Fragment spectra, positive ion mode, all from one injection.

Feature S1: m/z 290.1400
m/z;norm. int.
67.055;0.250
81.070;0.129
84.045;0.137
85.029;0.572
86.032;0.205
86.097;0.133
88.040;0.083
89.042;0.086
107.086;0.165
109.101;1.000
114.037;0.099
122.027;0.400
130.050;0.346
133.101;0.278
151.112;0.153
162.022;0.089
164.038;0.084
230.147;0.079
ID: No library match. No confident formula. Fragments with one fitting formula: 151.112 C10H15O+, 133.101 C10H13+, 130.050 C5H8NO3+, 109.101 C8H13+, 107.086 C8H11+, 88.040 C3H6NO2+, 86.097 C5H12N+, 85.029 C4H5O2+, 84.045 C4H6NO+, 81.070 C6H9+, 67.055 C5H7+. RT = 3.1 min

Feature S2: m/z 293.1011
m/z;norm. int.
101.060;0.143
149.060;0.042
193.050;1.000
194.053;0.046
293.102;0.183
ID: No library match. Tentative formulas, best first: C15H17O6+ 0.42. Fragments with one fitting formula: 101.060 C5H9O2+. RT = 3.2 min

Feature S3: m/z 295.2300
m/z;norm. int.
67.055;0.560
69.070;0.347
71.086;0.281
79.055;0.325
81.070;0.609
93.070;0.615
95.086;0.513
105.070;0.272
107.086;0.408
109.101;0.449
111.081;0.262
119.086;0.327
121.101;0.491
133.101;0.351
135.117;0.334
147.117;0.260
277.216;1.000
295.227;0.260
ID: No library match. No confident formula. Fragments with one fitting formula: 95.086 C7H11+, 93.070 C7H9+, 81.070 C6H9+, 79.055 C6H7+, 71.086 C5H11+, 69.070 C5H9+, 67.055 C5H7+. RT = 3.5 min

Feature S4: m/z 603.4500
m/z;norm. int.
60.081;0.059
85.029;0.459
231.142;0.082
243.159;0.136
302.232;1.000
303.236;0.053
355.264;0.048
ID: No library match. No confident formula. Fragments with one fitting formula: 85.029 C4H5O2+, 60.081 C3H10N+. RT = 3.5 min

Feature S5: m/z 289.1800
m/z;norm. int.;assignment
69.070;0.086;C5H9+
81.070;0.139;C6H9+
86.097;0.075;
95.086;0.105;C7H11+
109.101;0.130;C8H13+
130.065;0.188;
135.081;0.115;C9H11O+
151.076;0.835;C9H11O2+
163.076;0.409;C10H11O2+
177.091;0.227;C11H13O2+
189.091;0.124;C12H13O2+
191.107;1.000;C12H15O2+ loss of C6H10O
202.050;0.144;
203.044;0.618;
203.107;0.132;C13H15O2+ loss of C5H10O
215.107;0.078;C14H15O2+ loss of C4H10O
271.169;0.212;C18H23O2+ loss of H2O
289.180;0.200;C18H25O3+ precursor
ID: C18H25O3+; most likely C18H24O3 as [M+H]+. No structure assigned. Confidence 0.76. RT = 3.7 min

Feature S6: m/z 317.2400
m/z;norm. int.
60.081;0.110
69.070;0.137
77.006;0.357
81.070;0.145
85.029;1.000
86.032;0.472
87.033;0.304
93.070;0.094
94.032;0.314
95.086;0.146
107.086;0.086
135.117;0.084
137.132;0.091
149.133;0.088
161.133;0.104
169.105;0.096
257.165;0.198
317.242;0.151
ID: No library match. No confident formula. Fragments with one fitting formula: 107.086 C8H11+, 95.086 C7H11+, 93.070 C7H9+, 85.029 C4H5O2+, 81.070 C6H9+, 69.070 C5H9+, 60.081 C3H10N+. RT = 3.7 min

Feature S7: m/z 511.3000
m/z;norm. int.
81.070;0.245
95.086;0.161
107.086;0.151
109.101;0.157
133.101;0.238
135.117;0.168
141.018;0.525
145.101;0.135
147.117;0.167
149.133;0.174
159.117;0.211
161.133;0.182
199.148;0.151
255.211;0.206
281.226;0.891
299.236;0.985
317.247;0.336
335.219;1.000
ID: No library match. No confident formula. Fragments with one fitting formula: 161.133 C12H17+, 159.117 C12H15+, 149.133 C11H17+, 147.117 C11H15+, 145.101 C11H13+, 135.117 C10H15+, 133.101 C10H13+, 109.101 C8H13+, 107.086 C8H11+, 95.086 C7H11+, 81.070 C6H9+. RT = 3.7 min

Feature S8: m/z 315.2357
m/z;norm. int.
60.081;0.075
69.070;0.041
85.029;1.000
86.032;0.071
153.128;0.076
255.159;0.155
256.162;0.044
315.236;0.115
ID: Best ion formula, uncertain: C17H32NO4+. What was isolated is the M+1 isotope of that ion. Confidence 0.86. RT = 3.8 min

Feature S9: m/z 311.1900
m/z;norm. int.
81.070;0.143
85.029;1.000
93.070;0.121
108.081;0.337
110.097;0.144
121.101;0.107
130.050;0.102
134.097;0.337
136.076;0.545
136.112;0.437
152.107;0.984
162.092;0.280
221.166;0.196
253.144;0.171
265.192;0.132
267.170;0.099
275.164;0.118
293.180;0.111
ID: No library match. Tentative formulas, best first: C16H28N2O2P+ 0.08. Precursor loses H2O to 293.180. Fragments with one fitting formula: 152.107 C9H14NO+, 136.112 C9H14N+, 136.076 C8H10NO+, 134.097 C9H12N+, 121.101 C9H13+, 110.097 C7H12N+, 108.081 C7H10N+, 93.070 C7H9+, 85.029 C4H5O2+, 81.070 C6H9+. RT = 3.8 min

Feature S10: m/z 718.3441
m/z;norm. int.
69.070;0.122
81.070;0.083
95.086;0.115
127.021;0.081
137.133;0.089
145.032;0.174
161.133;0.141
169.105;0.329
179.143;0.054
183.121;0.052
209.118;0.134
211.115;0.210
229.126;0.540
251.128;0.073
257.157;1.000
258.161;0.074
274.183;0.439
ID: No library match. Tentative formulas, best first: C34H56NO13S+ 0.12. Fragments with one fitting formula: 161.133 C12H17+, 137.133 C10H17+, 95.086 C7H11+, 81.070 C6H9+, 69.070 C5H9+. RT = 3.9 min

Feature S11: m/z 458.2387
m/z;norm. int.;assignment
81.070;0.641;C6H9+
87.044;0.297;C4H7O2+
93.070;0.578;C7H9+
95.086;0.710;C7H11+
107.086;0.423;C8H11+
119.086;0.253;C9H11+
131.086;0.265;C10H11+
133.101;0.287;C10H13+
135.117;1.000;C10H15+
137.133;0.325;C10H17+
145.101;0.320;C11H13+
149.133;0.266;C11H17+
162.113;0.488;C7H16NO3+
187.148;0.696;C14H19+
211.149;0.287;C16H19+
229.159;0.302;C16H21O+
247.169;0.780;C16H23O2+
282.206;0.372;C16H28NO3+
ID: Best ion formula, uncertain: C22H36NO9+. Confidence 0.63. RT = 4.0 min

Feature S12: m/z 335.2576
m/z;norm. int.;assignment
69.070;0.208;C5H9+
76.022;0.207;
81.070;0.248;C6H9+
95.086;0.237;C7H11+
107.086;0.189;C8H11+
109.101;0.172;C8H13+
118.032;0.360;
119.086;0.142;C9H11+
121.101;0.196;C9H13+
135.117;0.311;C10H15+
146.027;0.247;
147.117;0.155;C11H15+
153.128;0.308;C10H17O+
161.133;0.203;C12H17+
228.142;0.180;
271.242;0.292;C20H31+ loss of CH2O2 + H2O
281.226;0.508;C21H29+ loss of 3 H2O
299.236;1.000;C21H31O+ loss of 2 H2O
ID: C21H35O3+; most likely C21H34O3 as [M+H]+. No structure assigned. Confidence 0.87. RT = 4.1 min.
Candidates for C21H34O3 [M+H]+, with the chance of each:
CC(=O)C1CCC2C3CC(O)C4CC(O)CCC4(C)C3CCC12C 0.18
5alpha-pregnan-3alpha,11beta-diol-20-one, CC(=O)C1CCC2C3CCC4CC(O)CCC4(C)C3C(O)CC12C 0.09
3alpha,12alpha-Dihydroxy-5beta-pregnan-20-one, CC(=O)C1CCC2C3CCC4CC(O)CCC4(C)C3CC(O)C12C 0.08
CC(=O)C1(O)CCC2C3CCC4CC(O)CCC4(C)C3CCC21C 0.07
not listed 0.58

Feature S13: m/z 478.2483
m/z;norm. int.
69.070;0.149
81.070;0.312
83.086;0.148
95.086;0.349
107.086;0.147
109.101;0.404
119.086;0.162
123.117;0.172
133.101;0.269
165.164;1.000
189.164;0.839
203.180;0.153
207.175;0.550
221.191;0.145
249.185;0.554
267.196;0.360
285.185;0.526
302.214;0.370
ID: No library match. Tentative formulas, best first: C22H40NO8S+ 0.13. Fragments with one fitting formula: 165.164 C12H21+, 133.101 C10H13+, 123.117 C9H15+, 119.086 C9H11+, 109.101 C8H13+, 107.086 C8H11+, 95.086 C7H11+, 83.086 C6H11+, 81.070 C6H9+, 69.070 C5H9+. RT = 4.2 min

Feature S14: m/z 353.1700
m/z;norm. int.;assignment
67.055;0.036;C5H7+
69.070;0.037;C5H9+
81.070;0.084;C6H9+
85.029;0.171;C4H5O2+
95.086;0.067;C7H11+
99.080;0.035;C6H11O+
105.070;0.034;C8H9+
107.085;0.065;C8H11+
109.102;0.063;C8H13+
119.085;0.038;C9H11+
131.086;0.040;C10H11+
133.101;0.046;C10H13+
145.101;0.037;C11H13+
147.079;0.037;
299.200;0.070;
317.210;0.092;
335.221;0.054;
353.172;1.000;C20H26NaO4+ precursor
ID: Best ion formula, uncertain: C20H26NaO4+. Confidence 0.72. RT = 4.3 min

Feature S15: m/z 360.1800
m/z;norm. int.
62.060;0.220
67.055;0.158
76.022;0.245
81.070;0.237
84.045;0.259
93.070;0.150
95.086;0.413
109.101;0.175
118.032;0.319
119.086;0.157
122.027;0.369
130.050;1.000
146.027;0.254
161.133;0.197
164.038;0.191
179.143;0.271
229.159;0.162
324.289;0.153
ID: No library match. No confident formula. Fragments with one fitting formula: 161.133 C12H17+, 130.050 C5H8NO3+, 119.086 C9H11+, 109.101 C8H13+, 95.086 C7H11+, 93.070 C7H9+, 84.045 C4H6NO+, 81.070 C6H9+, 67.055 C5H7+, 62.060 C2H8NO+. RT = 4.4 min

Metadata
Organism: Homo sapiens
Instrument: Q Exactive
Clinical group: healthy
Extract: methanol
Method: C18 positive ESI, Q Exactive
Material: urine
Title: Amerindians UrbanizationGradient
